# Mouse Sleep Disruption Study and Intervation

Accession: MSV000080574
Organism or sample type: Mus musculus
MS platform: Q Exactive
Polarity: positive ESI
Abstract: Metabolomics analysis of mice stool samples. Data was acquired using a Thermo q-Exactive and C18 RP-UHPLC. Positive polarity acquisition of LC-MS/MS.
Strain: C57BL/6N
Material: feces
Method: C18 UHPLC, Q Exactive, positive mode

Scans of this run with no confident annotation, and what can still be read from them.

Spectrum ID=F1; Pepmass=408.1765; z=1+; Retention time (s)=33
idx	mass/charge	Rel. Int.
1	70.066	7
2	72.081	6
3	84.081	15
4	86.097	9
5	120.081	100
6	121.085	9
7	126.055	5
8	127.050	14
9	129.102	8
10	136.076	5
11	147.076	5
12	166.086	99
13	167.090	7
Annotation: Ion C19H26N3O7+, likely [M+H]+ of C19H25N3O7; structure open. (p = 0.74).
Peaks:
166.086 = C9H12NO2+
147.076 = C5H11N2O3+
136.076 = C8H10NO+
129.102 = C6H13N2O+
127.050 = C5H7N2O2+
126.055 = C6H8NO2+
120.081 = C8H10N+
86.097 = C5H12N+
84.081 = C5H10N+
72.081 = C4H10N+
70.066 = C4H8N+

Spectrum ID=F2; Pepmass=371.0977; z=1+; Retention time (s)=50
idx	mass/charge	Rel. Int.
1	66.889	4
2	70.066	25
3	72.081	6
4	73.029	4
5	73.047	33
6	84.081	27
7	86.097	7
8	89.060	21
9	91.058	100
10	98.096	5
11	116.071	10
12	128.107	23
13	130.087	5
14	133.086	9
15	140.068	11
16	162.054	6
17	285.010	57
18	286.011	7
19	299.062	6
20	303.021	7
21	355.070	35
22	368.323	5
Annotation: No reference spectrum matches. No formula scored well. Fragments with one fitting formula: 130.087 C6H12NO2+, 116.071 C5H10NO2+, 98.096 C6H12N+, 89.060 C4H9O2+, 86.097 C5H12N+, 84.081 C5H10N+, 72.081 C4H10N+, 70.066 C4H8N+. Commonly read as 89.060 (polyethylene glycol unit), 84.081 (lysine or pipecolate immonium), 70.066 (proline immonium), though other structures fit.

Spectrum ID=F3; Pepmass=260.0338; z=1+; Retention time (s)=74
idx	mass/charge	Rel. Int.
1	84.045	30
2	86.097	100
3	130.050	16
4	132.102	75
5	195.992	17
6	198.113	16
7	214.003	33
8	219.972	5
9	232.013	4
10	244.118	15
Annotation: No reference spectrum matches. No formula scored well. Fragments with one fitting formula: 130.050 C5H8NO3+, 84.045 C4H6NO+. Commonly read as 84.045 (glutamate or glutamine fragment), though other structures fit.

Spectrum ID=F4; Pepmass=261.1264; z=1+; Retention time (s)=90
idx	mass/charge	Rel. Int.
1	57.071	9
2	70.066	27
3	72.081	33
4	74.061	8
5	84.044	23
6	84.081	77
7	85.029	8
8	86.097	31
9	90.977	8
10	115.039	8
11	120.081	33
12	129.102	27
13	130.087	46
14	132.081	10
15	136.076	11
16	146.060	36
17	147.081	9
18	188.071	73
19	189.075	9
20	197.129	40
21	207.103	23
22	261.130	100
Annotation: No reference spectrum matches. No formula scored well. Fragments with one fitting formula: 130.087 C6H12NO2+, 115.039 C5H7O3+, 86.097 C5H12N+, 85.029 C4H5O2+, 84.081 C5H10N+, 84.044 C4H6NO+, 74.061 C3H8NO+, 72.081 C4H10N+, 70.066 C4H8N+, 57.071 C4H9+. Commonly read as 86.097 (leucine or isoleucine immonium), 84.081 (lysine or pipecolate immonium), 84.044 (glutamate or glutamine fragment), though other structures fit.

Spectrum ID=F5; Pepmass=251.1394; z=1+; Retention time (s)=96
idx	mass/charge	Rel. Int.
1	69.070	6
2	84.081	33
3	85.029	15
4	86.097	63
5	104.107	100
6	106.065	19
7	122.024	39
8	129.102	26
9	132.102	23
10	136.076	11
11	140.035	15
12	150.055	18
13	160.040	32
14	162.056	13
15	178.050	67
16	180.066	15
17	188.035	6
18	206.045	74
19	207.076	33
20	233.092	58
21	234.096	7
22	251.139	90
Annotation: Best ion formula, uncertain: C13H19N2O3+. This scan alone may not settle the call. (p = 0.79).
Peaks:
251.139 = C13H19N2O3+ (precursor)
207.076 = C10H11N2O3+ (loss of C3H8)
180.066 = C9H10NO3+ (loss of C4H9N)
178.050 = C9H8NO3+ (loss of C4H11N)
162.056 = C9H8NO2+ (loss of C4H11NO)
150.055 = C8H8NO2+
140.035 = C6H6NO3+
136.076 = C8H10NO+
132.102 = C6H14NO2+
129.102 = C6H13N2O+
122.024 = C6H4NO2+
106.065 = C7H8N+
104.107 = C5H14NO+
86.097 = C5H12N+
85.029 = C4H5O2+
84.081 = C5H10N+
69.070 = C5H9+

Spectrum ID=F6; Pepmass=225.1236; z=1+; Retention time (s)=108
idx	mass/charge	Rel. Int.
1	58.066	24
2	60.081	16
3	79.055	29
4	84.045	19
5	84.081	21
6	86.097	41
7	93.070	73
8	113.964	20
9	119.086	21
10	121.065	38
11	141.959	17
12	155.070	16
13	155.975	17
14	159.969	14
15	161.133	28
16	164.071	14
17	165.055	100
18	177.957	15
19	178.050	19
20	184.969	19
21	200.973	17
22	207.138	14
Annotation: Best ion formula, uncertain: C11H17N2O3+. (p = 0.87).
Peaks:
165.055 = C9H9O3+ (loss of C2H8N2)
164.071 = C9H10NO2+ (loss of C2H7NO)
155.070 = C8H11O3+ (loss of C3H6N2)
121.065 = C8H9O+
119.086 = C9H11+
93.070 = C7H9+
86.097 = C5H12N+
84.081 = C5H10N+
84.045 = C4H6NO+
79.055 = C6H7+
60.081 = C3H10N+
58.066 = C3H8N+

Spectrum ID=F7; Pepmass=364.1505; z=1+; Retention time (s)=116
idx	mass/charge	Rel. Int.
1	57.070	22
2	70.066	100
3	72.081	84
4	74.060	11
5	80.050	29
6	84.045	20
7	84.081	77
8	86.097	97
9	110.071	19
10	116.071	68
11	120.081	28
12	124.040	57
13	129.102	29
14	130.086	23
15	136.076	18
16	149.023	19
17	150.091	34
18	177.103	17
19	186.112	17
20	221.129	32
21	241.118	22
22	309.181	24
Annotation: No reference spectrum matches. Candidate ion formulas, none certain: C17H22N3O6+ (score 0.44, explains 96%). Fragments with one fitting formula: 120.081 C8H10N+, 116.071 C5H10NO2+, 110.071 C5H8N3+, 86.097 C5H12N+, 84.081 C5H10N+, 84.045 C4H6NO+, 80.050 C5H6N+, 74.060 C3H8NO+, 72.081 C4H10N+, 70.066 C4H8N+, 57.070 C4H9+. Commonly read as 120.081 (phenylalanine immonium), 110.071 (histidine immonium), 86.097 (leucine or isoleucine immonium), though other structures fit.

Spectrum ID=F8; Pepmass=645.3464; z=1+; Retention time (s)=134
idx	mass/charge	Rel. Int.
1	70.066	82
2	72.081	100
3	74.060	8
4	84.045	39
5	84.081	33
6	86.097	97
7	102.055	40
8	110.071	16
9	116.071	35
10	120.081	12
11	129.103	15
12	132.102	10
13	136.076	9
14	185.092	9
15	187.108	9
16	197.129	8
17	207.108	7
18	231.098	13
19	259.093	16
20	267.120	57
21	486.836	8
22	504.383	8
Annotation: Best ion formula, uncertain: C28H49N6O11+. This ion alone may not settle the call. (p = 0.63).
Peaks:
231.098 = C9H15N2O5+
207.108 = C6H15N4O4+
197.129 = C10H17N2O2+
187.108 = C8H15N2O3+
185.092 = C8H13N2O3+
136.076 = C8H10NO+
132.102 = C6H14NO2+
129.103 = C6H13N2O+
120.081 = C8H10N+
116.071 = C5H10NO2+
110.071 = C5H8N3+
102.055 = C4H8NO2+
86.097 = C5H12N+
84.081 = C5H10N+
84.045 = C4H6NO+
74.060 = C3H8NO+
72.081 = C4H10N+
70.066 = C4H8N+

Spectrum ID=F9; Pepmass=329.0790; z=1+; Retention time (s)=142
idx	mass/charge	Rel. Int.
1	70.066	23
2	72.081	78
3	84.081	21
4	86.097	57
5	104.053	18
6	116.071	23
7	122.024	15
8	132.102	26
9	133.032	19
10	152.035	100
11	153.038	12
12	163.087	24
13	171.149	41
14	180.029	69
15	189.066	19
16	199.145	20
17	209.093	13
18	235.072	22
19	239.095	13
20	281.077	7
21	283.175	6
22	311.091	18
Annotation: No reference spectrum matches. No formula scored well. Fragments with one fitting formula: 116.071 C5H10NO2+, 86.097 C5H12N+, 84.081 C5H10N+, 72.081 C4H10N+, 70.066 C4H8N+. Commonly read as 86.097 (leucine or isoleucine immonium), 84.081 (lysine or pipecolate immonium), 70.066 (proline immonium), though other structures fit.

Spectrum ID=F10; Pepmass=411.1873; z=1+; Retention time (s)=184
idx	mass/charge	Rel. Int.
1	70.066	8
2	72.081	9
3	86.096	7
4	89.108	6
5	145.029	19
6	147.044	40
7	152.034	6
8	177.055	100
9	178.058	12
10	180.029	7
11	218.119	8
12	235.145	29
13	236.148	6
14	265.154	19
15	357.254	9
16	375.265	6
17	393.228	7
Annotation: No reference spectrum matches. No formula scored well. Fragments with one fitting formula: 89.108 C4H13N2+, 86.096 C5H12N+, 72.081 C4H10N+, 70.066 C4H8N+.

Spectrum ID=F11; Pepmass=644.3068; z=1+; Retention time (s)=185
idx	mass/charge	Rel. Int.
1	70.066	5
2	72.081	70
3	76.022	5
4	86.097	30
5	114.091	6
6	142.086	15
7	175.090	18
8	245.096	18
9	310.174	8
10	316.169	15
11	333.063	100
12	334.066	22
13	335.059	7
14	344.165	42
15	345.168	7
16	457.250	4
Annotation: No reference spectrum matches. No formula scored well. Fragments with one fitting formula: 86.097 C5H12N+, 72.081 C4H10N+, 70.066 C4H8N+. Commonly read as 86.097 (leucine or isoleucine immonium), though other structures fit.

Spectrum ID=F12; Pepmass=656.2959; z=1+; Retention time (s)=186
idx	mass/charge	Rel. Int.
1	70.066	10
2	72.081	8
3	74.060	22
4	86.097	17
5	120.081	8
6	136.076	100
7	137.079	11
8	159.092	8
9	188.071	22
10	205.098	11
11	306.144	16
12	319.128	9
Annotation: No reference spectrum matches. No formula scored well. Fragments with one fitting formula: 159.092 C10H11N2+, 120.081 C8H10N+, 86.097 C5H12N+, 74.060 C3H8NO+, 72.081 C4H10N+, 70.066 C4H8N+. Commonly read as 86.097 (leucine or isoleucine immonium), though other structures fit.

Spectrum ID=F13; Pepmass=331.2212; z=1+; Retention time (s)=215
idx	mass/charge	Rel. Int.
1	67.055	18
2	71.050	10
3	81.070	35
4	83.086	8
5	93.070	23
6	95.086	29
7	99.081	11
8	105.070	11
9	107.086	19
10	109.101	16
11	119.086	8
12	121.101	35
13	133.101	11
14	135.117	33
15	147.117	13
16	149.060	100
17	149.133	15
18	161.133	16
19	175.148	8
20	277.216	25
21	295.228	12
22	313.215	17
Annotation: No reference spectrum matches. Candidate ion formulas, none certain: C16H31N2O5+ (score 0.09, explains 86%). Fragments with one fitting formula: 161.133 C12H17+, 149.133 C11H17+, 147.117 C11H15+, 135.117 C10H15+, 133.101 C10H13+, 121.101 C9H13+, 119.086 C9H11+, 109.101 C8H13+, 107.086 C8H11+, 105.070 C8H9+, 95.086 C7H11+, 93.070 C7H9+, 83.086 C6H11+, 81.070 C6H9+, 71.050 C4H7O+, 67.055 C5H7+.

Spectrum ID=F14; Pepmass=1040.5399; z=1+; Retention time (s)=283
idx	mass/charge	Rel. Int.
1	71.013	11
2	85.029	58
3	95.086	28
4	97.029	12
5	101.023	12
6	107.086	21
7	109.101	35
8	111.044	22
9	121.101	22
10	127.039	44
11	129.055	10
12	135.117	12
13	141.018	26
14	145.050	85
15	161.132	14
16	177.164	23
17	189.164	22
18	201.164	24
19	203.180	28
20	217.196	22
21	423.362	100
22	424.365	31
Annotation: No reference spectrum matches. No formula scored well. Fragments with one fitting formula: 161.132 C12H17+, 135.117 C10H15+, 121.101 C9H13+, 109.101 C8H13+, 107.086 C8H11+, 101.023 C4H5O3+, 95.086 C7H11+, 85.029 C4H5O2+, 71.013 C3H3O2+.

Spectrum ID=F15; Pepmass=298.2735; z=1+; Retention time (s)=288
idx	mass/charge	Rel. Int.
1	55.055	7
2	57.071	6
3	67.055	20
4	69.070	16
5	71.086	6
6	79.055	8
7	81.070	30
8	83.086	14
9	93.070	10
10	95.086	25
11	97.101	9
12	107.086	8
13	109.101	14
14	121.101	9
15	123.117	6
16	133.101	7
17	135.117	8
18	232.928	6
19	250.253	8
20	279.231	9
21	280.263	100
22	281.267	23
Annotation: A weak lead: SPB 18:2;O2, C18H35NO2, [M+H]+. (p = 0.67).
Peaks:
280.263 = C18H34NO+ (loss of H2O)
250.253 = C17H32N+ (loss of CH4O2)
135.117 = C10H15+
133.101 = C10H13+
123.117 = C9H15+
121.101 = C9H13+
109.101 = C8H13+
107.086 = C8H11+
97.101 = C7H13+
95.086 = C7H11+
93.070 = C7H9+
83.086 = C6H11+
81.070 = C6H9+
79.055 = C6H7+
71.086 = C5H11+
69.070 = C5H9+
67.055 = C5H7+
57.071 = C4H9+
55.055 = C4H7+

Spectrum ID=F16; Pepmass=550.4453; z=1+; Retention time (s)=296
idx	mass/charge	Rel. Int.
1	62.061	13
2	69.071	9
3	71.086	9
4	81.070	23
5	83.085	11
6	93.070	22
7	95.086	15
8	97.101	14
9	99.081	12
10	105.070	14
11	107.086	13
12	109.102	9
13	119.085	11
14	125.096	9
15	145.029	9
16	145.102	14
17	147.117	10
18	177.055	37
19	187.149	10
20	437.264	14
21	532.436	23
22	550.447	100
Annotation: Best ion formula, uncertain: C33H60NO5+. (p = 0.55).
Peaks:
550.447 = C33H60NO5+ (precursor)
532.436 = C33H58NO4+ (loss of H2O)
187.149 = C14H19+
177.055 = C10H9O3+
147.117 = C11H15+
145.102 = C11H13+
145.029 = C9H5O2+
125.096 = C8H13O+
119.085 = C9H11+
109.102 = C8H13+
107.086 = C8H11+
105.070 = C8H9+
99.081 = C6H11O+
97.101 = C7H13+
95.086 = C7H11+
93.070 = C7H9+
83.085 = C6H11+
81.070 = C6H9+
71.086 = C5H11+
69.071 = C5H9+
62.061 = C2H8NO+

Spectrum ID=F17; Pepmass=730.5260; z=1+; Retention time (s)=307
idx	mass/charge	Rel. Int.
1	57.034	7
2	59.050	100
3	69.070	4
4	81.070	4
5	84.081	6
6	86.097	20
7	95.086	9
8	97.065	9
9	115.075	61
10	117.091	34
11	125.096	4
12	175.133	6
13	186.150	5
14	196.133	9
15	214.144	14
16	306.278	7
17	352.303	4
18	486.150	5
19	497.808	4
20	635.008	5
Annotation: Best ion formula, uncertain: C36H76NO13+. (p = 0.67).
Peaks:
306.278 = C20H36NO+
214.144 = C11H20NO3+
196.133 = C11H18NO2+
186.150 = C10H20NO2+
175.133 = C9H19O3+
125.096 = C8H13O+
117.091 = C6H13O2+
115.075 = C6H11O2+
97.065 = C6H9O+
95.086 = C7H11+
81.070 = C6H9+
69.070 = C5H9+
59.050 = C3H7O+
57.034 = C3H5O+
